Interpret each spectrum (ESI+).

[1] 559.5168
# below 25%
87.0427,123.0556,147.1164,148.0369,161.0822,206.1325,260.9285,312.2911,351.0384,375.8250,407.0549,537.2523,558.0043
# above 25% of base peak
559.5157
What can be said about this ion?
Composition C34H68N2NaO2+; not identified further. This ion alone may not settle the call. RT = 696 s

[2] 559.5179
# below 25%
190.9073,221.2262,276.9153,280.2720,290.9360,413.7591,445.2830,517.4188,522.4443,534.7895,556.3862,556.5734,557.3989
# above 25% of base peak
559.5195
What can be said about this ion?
Composition C34H68N2NaO2+; not identified further. This ion alone may not settle the call. RT = 698 s

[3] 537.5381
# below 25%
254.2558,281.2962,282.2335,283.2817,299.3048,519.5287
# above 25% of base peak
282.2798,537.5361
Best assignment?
Best ion formula, uncertain: C34H69N2O2+. This scan alone may not settle the call. RT = 699 s.
Ranked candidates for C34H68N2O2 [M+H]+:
- N-[2-(hexadecanoylamino)ethyl]hexadecanamide, CCCCCCCCCCCCCCCC(=O)NCCNC(=O)CCCCCCCCCCCCCCC: 0.17
- none of these: 0.83
Peak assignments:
- 281.2962: C18H37N2+
- 282.2798: C18H36NO+
- 537.5361: C34H69N2O2+ precursor

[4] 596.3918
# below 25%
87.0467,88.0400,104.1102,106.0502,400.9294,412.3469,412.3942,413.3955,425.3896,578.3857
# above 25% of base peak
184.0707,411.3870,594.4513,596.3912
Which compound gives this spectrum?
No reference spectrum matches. No confident formula. Fragments with one fitting formula: 106.0502 C3H8NO3+, 88.0400 C3H6NO2+. RT = 702 s

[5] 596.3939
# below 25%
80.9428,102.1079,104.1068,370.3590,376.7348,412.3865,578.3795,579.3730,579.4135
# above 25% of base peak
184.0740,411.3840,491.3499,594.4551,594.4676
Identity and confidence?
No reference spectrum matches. No confident formula. Fragments with one fitting formula: 104.1068 C5H14NO+. Commonly read as 104.1068 (choline), though other structures fit. RT = 704 s

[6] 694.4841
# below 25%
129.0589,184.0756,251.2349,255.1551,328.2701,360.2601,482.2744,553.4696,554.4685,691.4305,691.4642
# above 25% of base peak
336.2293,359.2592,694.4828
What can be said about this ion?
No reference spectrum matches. No confident formula. RT = 725 s

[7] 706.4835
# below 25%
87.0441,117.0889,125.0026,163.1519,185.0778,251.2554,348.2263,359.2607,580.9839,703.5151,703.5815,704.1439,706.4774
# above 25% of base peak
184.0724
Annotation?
Composition C40H69NO7P+; not identified further. This scan alone may not settle the call. RT = 727 s

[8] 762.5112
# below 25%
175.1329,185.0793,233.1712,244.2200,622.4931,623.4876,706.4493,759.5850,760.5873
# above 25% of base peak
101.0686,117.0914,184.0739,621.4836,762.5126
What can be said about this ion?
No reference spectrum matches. No confident formula. Losses from the precursor: C4H8 to 706.4493. Fragments with one fitting formula: 117.0914 C6H13O2+. RT = 729 s

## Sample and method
Source: Mus musculus
Acquired on: Bruker impact HD (Q-TOF)
Preparation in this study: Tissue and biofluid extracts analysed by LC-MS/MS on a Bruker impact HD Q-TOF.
Run details: time: embryonic day 17.5; material: colon; treatment: saline (vehicle control)
Project: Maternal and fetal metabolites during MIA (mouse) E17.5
